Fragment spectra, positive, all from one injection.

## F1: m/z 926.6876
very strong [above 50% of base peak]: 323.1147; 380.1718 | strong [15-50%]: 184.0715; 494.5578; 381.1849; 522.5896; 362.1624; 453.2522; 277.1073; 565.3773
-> Best ion formula, uncertain: C52H97NO10P+. RT 11.0 min.
Assigned peaks: 184.0715 C9H12O4+•; 277.1073 C15H17O5+; 323.1147 C19H17NO4+•; 362.1624 C20H27O4P+•; 380.1718 C19H26NO7+; 381.1849 C27H25O2+; 453.2522 C28H38O3P+

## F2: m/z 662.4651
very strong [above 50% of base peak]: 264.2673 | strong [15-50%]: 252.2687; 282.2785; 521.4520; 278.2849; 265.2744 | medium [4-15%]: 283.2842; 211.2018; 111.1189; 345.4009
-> Unknown. RT 11.6 min.

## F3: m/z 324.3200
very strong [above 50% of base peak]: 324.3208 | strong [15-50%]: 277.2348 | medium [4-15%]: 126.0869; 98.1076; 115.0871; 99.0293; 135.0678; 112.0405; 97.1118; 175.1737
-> Low-mass fragments fit 115.0871 C5H11N2O+. RT 11.5 min.

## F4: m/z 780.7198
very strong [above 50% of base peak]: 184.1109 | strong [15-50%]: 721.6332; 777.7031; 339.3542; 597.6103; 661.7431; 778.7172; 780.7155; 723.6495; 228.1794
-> Unknown. RT 12.6 min.

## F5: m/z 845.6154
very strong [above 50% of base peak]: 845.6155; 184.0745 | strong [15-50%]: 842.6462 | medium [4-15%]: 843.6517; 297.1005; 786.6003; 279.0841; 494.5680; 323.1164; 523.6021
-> No confident match or formula. RT 11.3 min.

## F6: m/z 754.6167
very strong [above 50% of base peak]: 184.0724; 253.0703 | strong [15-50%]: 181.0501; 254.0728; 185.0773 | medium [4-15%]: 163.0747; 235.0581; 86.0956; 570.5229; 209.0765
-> Low-mass fragments fit 86.0956 C5H12N+. RT 9.6 min.

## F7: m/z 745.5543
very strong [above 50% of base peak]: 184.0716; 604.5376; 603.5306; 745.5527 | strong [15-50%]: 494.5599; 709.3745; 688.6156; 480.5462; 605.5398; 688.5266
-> Precursor loses C2H8NO4P to 604.5376. RT 11.2 min.

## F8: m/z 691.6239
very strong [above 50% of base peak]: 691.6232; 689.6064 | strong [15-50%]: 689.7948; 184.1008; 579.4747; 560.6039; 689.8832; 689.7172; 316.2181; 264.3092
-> Best ion formula, uncertain: C44H83O5+. Much of the strong signal is not assigned to this ion. RT 13.0 min.

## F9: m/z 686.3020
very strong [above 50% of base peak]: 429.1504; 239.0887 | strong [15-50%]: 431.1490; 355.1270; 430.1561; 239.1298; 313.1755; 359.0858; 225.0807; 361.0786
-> Best ion formula, uncertain: C32H48NO15+. RT 12.8 min.

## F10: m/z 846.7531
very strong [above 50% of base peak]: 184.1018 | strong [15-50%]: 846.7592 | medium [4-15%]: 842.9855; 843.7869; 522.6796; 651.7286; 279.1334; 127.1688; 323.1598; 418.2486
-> Best ion formula, uncertain: C53H100NO6+. Much of the strong signal is not assigned to this ion. RT 11.2 min.

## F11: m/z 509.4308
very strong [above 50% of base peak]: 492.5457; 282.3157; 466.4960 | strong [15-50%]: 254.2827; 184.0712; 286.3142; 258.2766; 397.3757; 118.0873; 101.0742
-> Unassigned. RT 10.1 min.

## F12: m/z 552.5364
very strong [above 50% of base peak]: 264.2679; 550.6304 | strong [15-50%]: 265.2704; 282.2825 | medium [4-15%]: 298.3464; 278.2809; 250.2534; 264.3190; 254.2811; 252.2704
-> The ion is C35H70NO3+. This scan alone may not settle the call. RT 10.5 min.

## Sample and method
Species named by the depositors: Pseudomonas aeruginosa group
Acquired on: maXis
Study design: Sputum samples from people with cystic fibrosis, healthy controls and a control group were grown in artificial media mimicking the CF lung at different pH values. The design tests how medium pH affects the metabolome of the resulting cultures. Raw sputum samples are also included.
Run details: material: sputum culture in artificial CF medium; setting: pH 6.5
Study: WinCF pH Experiments
Keywords: cystic fibrosis
